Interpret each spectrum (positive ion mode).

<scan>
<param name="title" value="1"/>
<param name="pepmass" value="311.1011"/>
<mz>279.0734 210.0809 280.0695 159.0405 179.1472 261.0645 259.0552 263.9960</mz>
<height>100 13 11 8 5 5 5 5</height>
<ann>"C14H10F3N2O+" "" "" "C8H6F3+" "" "C14H8F3N2+" "" ""</ann>
</scan>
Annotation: [M+H]+ of C15H13F3N2O2; best candidate, uncertain: COC(=O)c1cccnc1Nc1cccc(C(F)(F)F)c1C. RT = 5.6 min.
Chance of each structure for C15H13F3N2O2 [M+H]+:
- COC(=O)c1cccnc1Nc1cccc(C(F)(F)F)c1C: 0.66
- something else: 0.34

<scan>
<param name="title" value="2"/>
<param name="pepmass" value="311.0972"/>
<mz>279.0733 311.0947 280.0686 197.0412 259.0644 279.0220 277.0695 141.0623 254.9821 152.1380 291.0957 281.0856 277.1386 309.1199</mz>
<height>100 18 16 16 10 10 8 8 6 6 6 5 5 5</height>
<ann>"C14H10F3N2O+" "" "" "" "" "" "" "C4H8F3N2+" "" "" "C15H13F2N2O2+" "" "" ""</ann>
</scan>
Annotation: [M+H]+ of C15H13F3N2O2; best candidate, uncertain: COC(=O)c1cccnc1Nc1cccc(C(F)(F)F)c1C. This scan alone may not settle the call. RT = 5.6 min.
Chance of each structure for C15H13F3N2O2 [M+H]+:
- COC(=O)c1cccnc1Nc1cccc(C(F)(F)F)c1C: 0.64
- something else: 0.36

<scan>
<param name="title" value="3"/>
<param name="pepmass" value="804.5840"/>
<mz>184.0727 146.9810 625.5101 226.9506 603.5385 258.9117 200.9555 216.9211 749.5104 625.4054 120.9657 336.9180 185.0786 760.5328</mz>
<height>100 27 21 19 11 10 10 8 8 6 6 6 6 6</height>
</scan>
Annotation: Tentatively the lipid PC 36:2;O (C44H84NO9P, [M+H]+). The selected precursor is its M+2 isotope peak. RT = 8.5 min

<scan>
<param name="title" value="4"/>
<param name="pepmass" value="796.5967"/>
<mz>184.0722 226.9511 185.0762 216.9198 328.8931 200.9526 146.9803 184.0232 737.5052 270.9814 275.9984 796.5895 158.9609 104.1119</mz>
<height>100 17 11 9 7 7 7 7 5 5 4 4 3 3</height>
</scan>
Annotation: Best ion formula, uncertain: C46H85NO7P+. The selected precursor is its M+2 isotope peak. RT = 8.8 min

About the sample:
Instrument: maXis
This injection: run type: blank; method: positive mode LC-MS/MS, maXis
Data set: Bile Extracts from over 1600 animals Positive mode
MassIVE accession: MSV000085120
